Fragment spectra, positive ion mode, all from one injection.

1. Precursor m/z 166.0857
Major: 91.0546 [C7H7+ loss of C2H5NO2], 103.0531 [C8H7+ loss of CH5NO2], 120.0800 [C8H10N+ loss of CH2O2]
Moderate: 104.0591
Minor: 77.0385 [C6H5+ loss of C3H7NO2], 92.0564, 94.0665, 118.0658 [C8H8N+ loss of CH4O2], 119.0704
ID: [M+H]+ of C9H11NO2; best candidate, uncertain: Phenylalanine, NC(Cc1ccccc1)C(=O)O. Estimated probability 0.68. RT = 1.0 min.
Possible structures for C9H11NO2 [M+H]+ (probability): Phenylalanine, NC(Cc1ccccc1)C(=O)O (0.68) | other (0.32)

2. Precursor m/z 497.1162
Major: 136.0612 [C5H6N5+]
Moderate: 348.0691, 428.0386, 437.1548
Minor: 86.0931, 129.0993, 130.0498 [C5H8NO3+], 137.0658, 147.1156 [C11H15+], 159.0565, 175.0540, 185.0899, 187.1075, 217.1224, 223.1559, 228.1356, 231.0368, 231.0742, 244.1611, 261.1209, 293.0972, 295.0953, 328.1269 [C17H18N3O4+ loss of CH4N3O5P], 334.1388, 339.0746, 349.0786, 429.0295, 438.1506
ID: Ion formula probably C18H22N6O9P+. Estimated probability 0.61. RT = 2.5 min.
Possible structures for C18H21N6O9P [M+H]+ (probability): 2-Amino-3-hydroxy-4-methylbenzoyl-AMP, Cc1ccc(C(=O)OP(=O)(O)OCC2OC(n3cnc4c(N)ncnc43)C(O)C2O)c(N)c1O (0.40) | other (0.60)

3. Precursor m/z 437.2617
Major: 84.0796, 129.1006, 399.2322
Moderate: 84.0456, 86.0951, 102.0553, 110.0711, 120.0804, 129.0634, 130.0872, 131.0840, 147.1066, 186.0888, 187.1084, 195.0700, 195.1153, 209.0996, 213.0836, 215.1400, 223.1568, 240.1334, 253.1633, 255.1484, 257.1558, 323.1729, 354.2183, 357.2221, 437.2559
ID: Small ions: 120.0804 C8H10N+, 102.0553 C4H8NO2+, 86.0951 C5H12N+, 84.0796 C5H10N+. Often a marker: 120.0804 (phenylalanine immonium), 86.0951 (leucine or isoleucine immonium), 84.0796 (lysine or pipecolate immonium); isomers are possible. No formula scored well. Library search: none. RT = 2.8 min

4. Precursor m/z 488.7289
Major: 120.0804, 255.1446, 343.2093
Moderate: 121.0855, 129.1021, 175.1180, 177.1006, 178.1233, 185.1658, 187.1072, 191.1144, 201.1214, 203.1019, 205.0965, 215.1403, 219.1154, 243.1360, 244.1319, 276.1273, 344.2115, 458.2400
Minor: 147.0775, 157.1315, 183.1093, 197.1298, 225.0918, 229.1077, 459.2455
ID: Small ions: 120.0804 C8H10N+. Often a marker: 120.0804 (phenylalanine immonium); isomers are possible. No formula scored well. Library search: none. RT = 2.9 min

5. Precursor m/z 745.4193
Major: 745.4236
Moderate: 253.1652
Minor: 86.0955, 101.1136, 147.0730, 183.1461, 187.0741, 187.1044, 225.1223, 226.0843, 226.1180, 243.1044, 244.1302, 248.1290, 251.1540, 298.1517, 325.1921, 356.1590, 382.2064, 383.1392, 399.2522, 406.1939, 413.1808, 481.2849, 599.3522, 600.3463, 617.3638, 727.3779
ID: Small ions: 86.0955 C5H12N+. Often a marker: 86.0955 (leucine or isoleucine immonium); isomers are possible. No formula scored well. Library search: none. RT = 3.1 min

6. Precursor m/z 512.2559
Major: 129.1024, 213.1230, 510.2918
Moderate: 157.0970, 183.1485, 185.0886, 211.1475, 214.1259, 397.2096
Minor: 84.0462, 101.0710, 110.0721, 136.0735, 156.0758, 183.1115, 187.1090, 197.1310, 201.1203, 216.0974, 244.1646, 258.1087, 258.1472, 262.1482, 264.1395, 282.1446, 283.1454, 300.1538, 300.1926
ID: Small ions: 129.1024 C6H13N2O+, 101.0710 C4H9N2O+. No formula scored well. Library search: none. RT = 3.1 min

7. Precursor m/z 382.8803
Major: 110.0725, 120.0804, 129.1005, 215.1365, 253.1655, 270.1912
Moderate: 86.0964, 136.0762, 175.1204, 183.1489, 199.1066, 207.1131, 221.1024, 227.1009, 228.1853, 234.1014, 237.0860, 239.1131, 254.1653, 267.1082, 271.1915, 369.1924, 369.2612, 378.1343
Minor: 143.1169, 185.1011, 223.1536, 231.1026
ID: Small ions: 136.0762 C8H10NO+, 120.0804 C8H10N+, 86.0964 C5H12N+. Often a marker: 136.0762 (tyrosine immonium), 120.0804 (phenylalanine immonium), 86.0964 (leucine or isoleucine immonium); isomers are possible. No formula scored well. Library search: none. RT = 3.3 min

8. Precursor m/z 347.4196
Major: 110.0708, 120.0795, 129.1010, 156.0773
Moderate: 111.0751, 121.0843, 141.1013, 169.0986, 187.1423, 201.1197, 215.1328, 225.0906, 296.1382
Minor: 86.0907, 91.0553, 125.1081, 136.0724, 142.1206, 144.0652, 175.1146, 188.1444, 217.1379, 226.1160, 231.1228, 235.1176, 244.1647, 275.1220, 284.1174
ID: Small ions: 144.0652 C6H10NO3+. No formula scored well. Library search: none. RT = 3.3 min

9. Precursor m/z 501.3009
Major: 84.0433 [C4H6NO+], 86.0967 [C5H12N+], 101.0695 [C4H9N2O+], 128.0790, 129.0659 [C5H9N2O2+], 129.1033, 146.0902, 197.1264 [C10H17N2O2+], 211.1179, 212.1006, 239.1125, 240.0954, 257.1263 [C15H17N2O2+]
Moderate: 110.0705 [C5H8N3+], 120.0811 [C8H10N+], 132.1024 [C6H14NO2+], 153.1027 [C8H13N2O+], 167.0830, 183.1465, 195.0718 [C4H11N4O5+], 195.1119 [C10H15N2O2+], 196.1499, 201.1181, 214.1577 [C15H20N+], 217.1334 [C13H17N2O+], 223.0711, 224.1364, 483.2942
ID: C22H41N6O7+; most likely C22H40N6O7 as [M+H]+. No structure assigned. Estimated probability 0.86. RT = 3.4 min

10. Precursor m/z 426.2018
Major: 84.0800 [C5H10N+], 86.0956 [C5H12N+], 110.0707 [C5H8N3+], 120.0812 [C8H10N+], 129.1014 [C6H13N2O+], 136.0742 [C8H10NO+], 217.1333 [C13H17N2O+]
Moderate: 102.0575, 104.0516, 119.0542, 121.0841, 129.0622, 130.0537, 139.0984, 153.1082, 154.1029, 155.0833, 159.0979, 169.1342, 185.0924 [C8H13N2O3+], 195.0816, 195.1109 [C10H15N2O2+], 197.1151 [C11H17O3+], 203.1046 [C13H15O2+], 215.1361, 227.1179 [C14H15N2O+ loss of C9H13NO4], 229.1509, 231.0953 [C9H15N2O5+ loss of C14H13N]
ID: C23H28N3O5+; most likely C23H27N3O5 as [M+H]+. No structure assigned. This scan alone may not settle the call. Estimated probability 0.74. RT = 3.4 min.
Possible structures for C23H27N3O5 [M+H]+ (probability): Pro-Phe-Tyr, O=C(O)C(Cc1ccc(O)cc1)NC(=O)C(Cc1ccccc1)NC(=O)C1CCCN1 (0.50) | other (0.50)

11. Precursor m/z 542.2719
Major: 229.1526 [C11H21N2O3+], 458.2259 [C24H32N3O6+ loss of CH8O4], 488.2370 [C25H34N3O7+ loss of 3 H2O], 524.2602 [C25H38N3O9+ loss of H2O]
Moderate: 86.0954 [C5H12N+], 129.1012 [C6H13N2O+], 147.0753 [C5H11N2O3+], 201.1199, 202.0797 [C7H12N3O4+], 211.1415 [C11H19N2O2+], 215.1383 [C10H19N2O3+], 230.1557, 244.1285 [C10H18N3O4+], 260.1564, 265.1546 [C14H21N2O3+], 279.1327 [C14H19N2O4+], 279.1679 [C15H23N2O3+], 284.1924, 293.1444, 295.1647 [C15H23N2O4+], 313.1791 [C20H25O3+], 315.1656, 323.1617, 331.1848 [C15H27N2O6+], 359.1796 [C16H27N2O7+ loss of C9H13NO3], 444.2095 [C23H30N3O6+ loss of C2H10O4], 459.2314, 542.2678 [C25H40N3O10+ precursor]
ID: C25H40N3O10+; most likely C25H39N3O10 as [M+H]+. No structure assigned. This scan alone may not settle the call. Estimated probability 0.77. RT = 3.5 min.
Possible structures for C25H39N3O10 [M+H]+ (probability): CC(C)CC(NC(=O)C(NCC(=O)C(O)C(O)C(O)CO)C(C)O)C(=O)NC(Cc1ccccc1)C(=O)O (in silico) (0.13) | other (0.87)

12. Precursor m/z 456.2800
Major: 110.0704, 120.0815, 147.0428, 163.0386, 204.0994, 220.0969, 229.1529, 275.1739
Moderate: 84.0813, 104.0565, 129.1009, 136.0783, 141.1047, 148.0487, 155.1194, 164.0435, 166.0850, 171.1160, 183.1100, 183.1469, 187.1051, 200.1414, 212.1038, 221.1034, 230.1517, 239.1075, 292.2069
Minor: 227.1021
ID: Small ions: 171.1160 C13H15+, 84.0813 C5H10N+. No formula scored well. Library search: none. RT = 3.5 min

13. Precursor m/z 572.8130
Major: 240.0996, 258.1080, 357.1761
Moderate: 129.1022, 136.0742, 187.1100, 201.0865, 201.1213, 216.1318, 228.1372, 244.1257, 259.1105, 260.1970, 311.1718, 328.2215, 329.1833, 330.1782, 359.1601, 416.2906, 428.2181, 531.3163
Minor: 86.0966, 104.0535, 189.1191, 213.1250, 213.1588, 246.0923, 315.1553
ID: Small ions: 86.0966 C5H12N+. No formula scored well. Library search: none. RT = 3.5 min

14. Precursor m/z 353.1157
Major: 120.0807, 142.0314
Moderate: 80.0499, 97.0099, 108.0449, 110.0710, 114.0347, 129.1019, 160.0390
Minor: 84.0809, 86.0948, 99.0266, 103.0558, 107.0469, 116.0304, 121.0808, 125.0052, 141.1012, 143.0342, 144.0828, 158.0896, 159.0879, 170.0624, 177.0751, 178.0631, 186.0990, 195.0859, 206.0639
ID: Small ions: 120.0807 C8H10N+, 108.0449 C6H6NO+, 86.0948 C5H12N+, 84.0809 C5H10N+, 80.0499 C5H6N+. Often a marker: 120.0807 (phenylalanine immonium); isomers are possible. No formula scored well. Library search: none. RT = 3.6 min

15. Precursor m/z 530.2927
Major: 129.1019 [C6H13N2O+], 141.1003, 169.0979, 217.1346, 245.1266 [C14H17N2O2+], 268.1605 [C8H22N5O5+], 316.1693
Moderate: 102.0537 [C4H8NO2+], 110.0680, 116.0713 [C5H10NO2+], 120.0808 [C8H10N+], 136.0760 [C8H10NO+], 143.1203, 169.1350, 173.1253, 175.1184 [C6H15N4O2+], 183.1108 [C9H15N2O2+], 185.0940, 186.1275 [C13H16N+], 201.1132 [C11H13N4+], 212.1008 [C9H14N3O3+], 213.0862 [C9H13N2O4+], 215.1394 [C10H19N2O3+], 235.1122 [C17H15O+], 239.1067 [C16H15O2+], 246.1319, 284.1288, 415.2344
ID: C27H40N5O6+; most likely C27H39N5O6 as [M+H]+. No structure assigned. Class: Polypeptides. This scan alone may not settle the call. Estimated probability 0.92. RT = 3.6 min.
Possible structures for C27H39N5O6 [M+H]+ (probability): CC(NC(=O)C1CCCN1C(=O)C(N)Cc1ccccc1)C(=O)NC(C(=O)N1CCCC1C(=O)O)C(C)C (in silico) (0.12) | other (0.88)

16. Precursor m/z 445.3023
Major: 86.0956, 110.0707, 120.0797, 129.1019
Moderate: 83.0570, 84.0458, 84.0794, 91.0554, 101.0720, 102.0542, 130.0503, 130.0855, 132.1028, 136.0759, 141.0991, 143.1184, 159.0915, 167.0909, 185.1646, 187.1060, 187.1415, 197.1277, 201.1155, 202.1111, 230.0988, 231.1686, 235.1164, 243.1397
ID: Small ions: 143.1184 C7H15N2O+, 136.0759 C8H10NO+, 102.0542 C4H8NO2+, 86.0956 C5H12N+, 84.0794 C5H10N+. Often a marker: 86.0956 (leucine or isoleucine immonium), 84.0794 (lysine or pipecolate immonium); isomers are possible. No formula scored well. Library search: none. RT = 3.7 min

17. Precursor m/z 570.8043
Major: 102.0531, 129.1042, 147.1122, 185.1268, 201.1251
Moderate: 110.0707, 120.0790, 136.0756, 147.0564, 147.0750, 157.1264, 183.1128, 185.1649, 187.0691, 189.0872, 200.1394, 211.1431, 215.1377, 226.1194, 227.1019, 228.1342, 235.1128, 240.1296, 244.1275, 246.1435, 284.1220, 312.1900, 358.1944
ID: Small ions: 147.0750 C5H11N2O3+, 102.0531 C4H8NO2+. No formula scored well. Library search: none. RT = 3.8 min

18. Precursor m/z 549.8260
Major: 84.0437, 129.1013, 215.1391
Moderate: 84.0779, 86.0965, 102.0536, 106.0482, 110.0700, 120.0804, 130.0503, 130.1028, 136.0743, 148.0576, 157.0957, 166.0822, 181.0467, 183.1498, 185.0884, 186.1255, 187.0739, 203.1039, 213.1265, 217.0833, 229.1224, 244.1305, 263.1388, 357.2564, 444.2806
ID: Small ions: 120.0804 C8H10N+, 106.0482 C3H8NO3+, 102.0536 C4H8NO2+, 86.0965 C5H12N+, 84.0437 C4H6NO+. Often a marker: 120.0804 (phenylalanine immonium), 86.0965 (leucine or isoleucine immonium), 84.0437 (glutamate or glutamine fragment); isomers are possible. No formula scored well. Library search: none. RT = 3.8 min

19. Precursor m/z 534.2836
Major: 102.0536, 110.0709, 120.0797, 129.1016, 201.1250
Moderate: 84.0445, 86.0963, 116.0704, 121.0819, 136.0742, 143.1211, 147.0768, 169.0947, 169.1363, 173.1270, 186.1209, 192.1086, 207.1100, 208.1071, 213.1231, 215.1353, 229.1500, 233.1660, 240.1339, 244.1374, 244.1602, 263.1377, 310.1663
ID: Small ions: 116.0704 C5H10NO2+, 102.0536 C4H8NO2+, 86.0963 C5H12N+, 84.0445 C4H6NO+. Often a marker: 86.0963 (leucine or isoleucine immonium), 84.0445 (glutamate or glutamine fragment); isomers are possible. No formula scored well. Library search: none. RT = 3.8 min

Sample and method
Organism or sample type: Mus musculus
Acquired on: maXis
Preparation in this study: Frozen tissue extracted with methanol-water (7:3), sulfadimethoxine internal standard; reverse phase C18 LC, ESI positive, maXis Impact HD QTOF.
Run details: treatment: gavage of Tyrosocholic acid; extract: methanol-water (7:3); material: stomach; health: healthy; background: antibiotic treated (ampicillin, vancomycin, neomycin, metronidazole); method: C18 reverse phase, ESI positive, maXis Impact HD
Dataset: Antibiotic Mice All Tissue
Keywords: Antibiotics, Bile Acids, Mice tissue
Repository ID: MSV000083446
